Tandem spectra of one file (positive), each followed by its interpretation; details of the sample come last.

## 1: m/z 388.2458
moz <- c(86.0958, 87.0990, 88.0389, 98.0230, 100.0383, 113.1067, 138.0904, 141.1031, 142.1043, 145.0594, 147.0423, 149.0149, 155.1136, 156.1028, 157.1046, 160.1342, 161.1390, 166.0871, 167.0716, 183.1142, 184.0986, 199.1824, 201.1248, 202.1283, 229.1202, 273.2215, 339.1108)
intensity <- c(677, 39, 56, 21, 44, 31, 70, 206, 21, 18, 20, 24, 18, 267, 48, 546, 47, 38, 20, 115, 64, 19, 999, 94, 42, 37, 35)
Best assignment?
Small ions: 88.0389 C3H6NO2+, 86.0958 C5H12N+. tR 3.9 min.

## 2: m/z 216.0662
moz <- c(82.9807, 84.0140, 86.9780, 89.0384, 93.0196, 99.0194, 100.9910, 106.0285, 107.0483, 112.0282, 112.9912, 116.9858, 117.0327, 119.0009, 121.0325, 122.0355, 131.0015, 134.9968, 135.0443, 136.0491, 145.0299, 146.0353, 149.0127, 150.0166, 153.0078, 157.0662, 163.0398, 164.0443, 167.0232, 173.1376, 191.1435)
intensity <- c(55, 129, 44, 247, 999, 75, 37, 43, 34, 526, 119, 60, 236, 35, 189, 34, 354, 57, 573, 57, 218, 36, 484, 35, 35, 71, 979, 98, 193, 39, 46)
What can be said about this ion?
Small ions: 89.0384 C7H5+. tR 4.1 min.

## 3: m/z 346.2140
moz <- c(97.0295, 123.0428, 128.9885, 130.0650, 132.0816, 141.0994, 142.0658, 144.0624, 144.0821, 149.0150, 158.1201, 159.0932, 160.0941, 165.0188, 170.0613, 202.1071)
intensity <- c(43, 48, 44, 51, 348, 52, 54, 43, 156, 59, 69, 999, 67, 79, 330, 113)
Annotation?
Small ions: 142.0658 C10H8N+, 132.0816 C9H10N+, 130.0650 C9H8N+. tR 4.2 min.

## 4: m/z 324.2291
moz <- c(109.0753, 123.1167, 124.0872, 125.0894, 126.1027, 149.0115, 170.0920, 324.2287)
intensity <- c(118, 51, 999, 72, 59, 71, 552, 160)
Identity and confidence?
Ion C17H30N3O3+, likely [M+H]+ of C17H29N3O3; structure open. tR 4.4 min.
Peaks: 109.0753 C6H9N2+; 123.1167 C9H15+; 124.0872 C6H10N3+; 126.1027 C6H12N3+; 170.0920 C7H12N3O2+; 324.2287 C17H30N3O3+ precursor

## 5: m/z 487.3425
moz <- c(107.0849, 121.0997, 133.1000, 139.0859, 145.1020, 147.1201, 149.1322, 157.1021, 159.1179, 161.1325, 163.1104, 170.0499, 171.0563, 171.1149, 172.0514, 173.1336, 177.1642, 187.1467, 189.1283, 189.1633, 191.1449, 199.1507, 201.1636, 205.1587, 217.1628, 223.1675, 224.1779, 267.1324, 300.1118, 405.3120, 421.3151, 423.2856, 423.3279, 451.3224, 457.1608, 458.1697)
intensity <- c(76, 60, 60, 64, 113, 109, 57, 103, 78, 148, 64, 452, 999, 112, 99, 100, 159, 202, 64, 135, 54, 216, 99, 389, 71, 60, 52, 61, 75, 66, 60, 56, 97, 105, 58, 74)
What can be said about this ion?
Small ions: 161.1325 C12H17+, 149.1322 C11H17+. tR 4.6 min.

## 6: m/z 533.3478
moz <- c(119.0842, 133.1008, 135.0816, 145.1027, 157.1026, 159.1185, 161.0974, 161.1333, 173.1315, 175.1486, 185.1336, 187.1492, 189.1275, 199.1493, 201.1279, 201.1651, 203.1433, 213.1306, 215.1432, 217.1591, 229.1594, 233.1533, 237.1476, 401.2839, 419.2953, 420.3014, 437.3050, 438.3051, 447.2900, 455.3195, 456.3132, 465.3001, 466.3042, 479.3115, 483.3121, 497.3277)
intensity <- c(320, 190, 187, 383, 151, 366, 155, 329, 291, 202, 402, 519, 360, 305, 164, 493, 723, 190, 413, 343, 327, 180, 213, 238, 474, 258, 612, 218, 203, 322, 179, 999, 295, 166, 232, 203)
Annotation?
Ion C31H49O7+, likely [M+H]+ of C31H48O7; structure open. tR 5.0 min.
Peaks: 133.1008 C10H13+; 161.1333 C12H17+; 175.1486 C13H19+; 185.1336 C14H17+; 187.1492 C14H19+; 189.1275 C13H17O+; 201.1279 C14H17O+; 203.1433 C14H19O+; 215.1432 C15H19O+; 217.1591 C15H21O+; 229.1594 C16H21O+; 233.1533 C15H21O2+; 401.2839 C29H37O+; 419.2953 C29H39O2+; 420.3014 C29H40O2+•; 437.3050 C29H41O3+ loss of C2H8O4; 447.2900 C30H39O3+ loss of CH10O4; 465.3001 C30H41O4+ loss of CH8O3; 483.3121 C30H43O5+ loss of CH6O2; 497.3277 C31H45O5+ loss of 2 H2O

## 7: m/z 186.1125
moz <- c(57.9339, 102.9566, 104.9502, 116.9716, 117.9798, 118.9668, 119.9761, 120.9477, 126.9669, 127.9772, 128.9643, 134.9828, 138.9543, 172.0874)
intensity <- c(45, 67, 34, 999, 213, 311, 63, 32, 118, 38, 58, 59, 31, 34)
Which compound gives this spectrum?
Reads as inorganic or metal-containing ion. tR 10.3 min.

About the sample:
Sample origin: Malus domestica
Instrument: maXis
Extract: ethanol-water (9:1)
Strain: Granny
Material: apple cider
Method: maXis Impact HD, C18, positive
Repository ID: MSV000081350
